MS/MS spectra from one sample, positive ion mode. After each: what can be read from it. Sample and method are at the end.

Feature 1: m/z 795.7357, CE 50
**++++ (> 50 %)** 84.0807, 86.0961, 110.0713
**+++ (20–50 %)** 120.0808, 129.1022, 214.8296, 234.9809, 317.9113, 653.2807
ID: Small ions: 129.1022 C6H13N2O+, 120.0808 C8H10N+, 110.0713 C5H8N3+, 86.0961 C5H12N+, 84.0807 C5H10N+. Commonly read as 120.0808 (phenylalanine immonium), 110.0713 (histidine immonium), 86.0961 (leucine or isoleucine immonium), though other structures fit. Formula: undetermined. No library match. The spectrum may be mixed. RT = 943 s

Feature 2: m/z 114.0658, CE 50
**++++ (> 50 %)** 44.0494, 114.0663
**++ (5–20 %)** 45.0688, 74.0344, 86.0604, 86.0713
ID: Likely formula C4H7N3O ([M+H]+, ion C4H8N3O+). RT = 943 s.
Assigned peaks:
  44.0494 C2H6N+ (C2H2N2O lost)
  86.0713 C3H8N3+ (CO lost)
  114.0663 precursor
Candidates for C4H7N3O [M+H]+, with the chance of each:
  Creatinine, CN1CC(=O)NC1=N 0.30
  something else 0.70

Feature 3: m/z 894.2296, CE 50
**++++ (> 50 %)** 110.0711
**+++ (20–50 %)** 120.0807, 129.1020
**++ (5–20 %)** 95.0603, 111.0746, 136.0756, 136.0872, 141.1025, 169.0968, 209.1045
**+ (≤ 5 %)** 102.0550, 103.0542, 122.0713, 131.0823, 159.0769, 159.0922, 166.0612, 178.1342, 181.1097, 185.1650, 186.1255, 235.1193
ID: Small ions: 169.0968 C8H13N2O2+, 141.1025 C7H13N2O+, 136.0872 C7H10N3+, 136.0756 C8H10NO+, 129.1020 C6H13N2O+, 120.0807 C8H10N+, 110.0711 C5H8N3+, 95.0603 C5H7N2+. Commonly read as 120.0807 (phenylalanine immonium), 110.0711 (histidine immonium), though other structures fit. Formula: undetermined. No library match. The spectrum may be mixed. RT = 942 s

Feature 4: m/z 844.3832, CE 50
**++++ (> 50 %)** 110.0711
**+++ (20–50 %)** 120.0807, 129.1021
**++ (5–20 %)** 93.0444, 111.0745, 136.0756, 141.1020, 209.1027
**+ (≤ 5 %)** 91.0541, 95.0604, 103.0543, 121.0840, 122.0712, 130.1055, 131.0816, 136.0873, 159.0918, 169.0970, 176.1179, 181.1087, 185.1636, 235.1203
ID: Small ions: 141.1020 C7H13N2O+, 136.0756 C8H10NO+, 129.1021 C6H13N2O+, 120.0807 C8H10N+, 110.0711 C5H8N3+, 93.0444 C5H5N2+. Commonly read as 120.0807 (phenylalanine immonium), 110.0711 (histidine immonium), though other structures fit. Formula: undetermined. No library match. The spectrum may be mixed. RT = 943 s

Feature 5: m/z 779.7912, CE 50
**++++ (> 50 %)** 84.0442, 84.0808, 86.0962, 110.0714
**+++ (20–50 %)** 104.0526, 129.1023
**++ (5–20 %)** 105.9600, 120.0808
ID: Small ions: 129.1023 C6H13N2O+, 120.0808 C8H10N+, 110.0714 C5H8N3+, 86.0962 C5H12N+, 84.0808 C5H10N+, 84.0442 C4H6NO+. Commonly read as 120.0808 (phenylalanine immonium), 110.0714 (histidine immonium), 86.0962 (leucine or isoleucine immonium), though other structures fit. Formula: undetermined. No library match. RT = 944 s

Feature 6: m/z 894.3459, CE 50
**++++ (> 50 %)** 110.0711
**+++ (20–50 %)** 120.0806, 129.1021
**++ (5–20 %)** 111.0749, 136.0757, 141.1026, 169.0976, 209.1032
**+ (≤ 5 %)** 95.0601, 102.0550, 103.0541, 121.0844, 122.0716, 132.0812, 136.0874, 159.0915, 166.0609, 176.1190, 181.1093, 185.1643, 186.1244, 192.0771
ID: Small ions: 136.0757 C8H10NO+, 129.1021 C6H13N2O+, 120.0806 C8H10N+, 110.0711 C5H8N3+. Commonly read as 120.0806 (phenylalanine immonium), 110.0711 (histidine immonium), though other structures fit. Formula: undetermined. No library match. The spectrum may be mixed. RT = 943 s

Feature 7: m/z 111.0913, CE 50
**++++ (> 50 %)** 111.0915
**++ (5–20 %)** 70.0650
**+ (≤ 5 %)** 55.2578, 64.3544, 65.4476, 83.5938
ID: The ion is C6H11N2+. A better scan would help confirm this. RT = 943 s.
Assigned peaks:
  70.0650 C4H8N+ (C2H3N lost)
  111.0915 precursor

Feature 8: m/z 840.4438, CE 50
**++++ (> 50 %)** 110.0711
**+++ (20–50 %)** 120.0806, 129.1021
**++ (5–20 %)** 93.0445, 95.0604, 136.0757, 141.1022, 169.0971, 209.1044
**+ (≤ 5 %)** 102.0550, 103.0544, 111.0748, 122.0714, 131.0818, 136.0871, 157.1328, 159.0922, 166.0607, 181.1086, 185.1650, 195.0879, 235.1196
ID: Small ions: 169.0971 C8H13N2O2+, 141.1022 C7H13N2O+, 136.0757 C8H10NO+, 129.1021 C6H13N2O+, 120.0806 C8H10N+, 110.0711 C5H8N3+, 95.0604 C5H7N2+, 93.0445 C5H5N2+. Commonly read as 120.0806 (phenylalanine immonium), 110.0711 (histidine immonium), though other structures fit. Formula: undetermined. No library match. The spectrum may be mixed. RT = 944 s

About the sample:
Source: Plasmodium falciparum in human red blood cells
MS platform: Thermo Orbitrap Exploris 240
Sample metadata: health: infected; strain: PfD7-GFP; dose: 41 µM; time: 8 h; material: red blood cells; chromatography: HILIC; Atlantis Premier BEH Z-HILIC (100 x 2.1mm, 1.7um)
Title: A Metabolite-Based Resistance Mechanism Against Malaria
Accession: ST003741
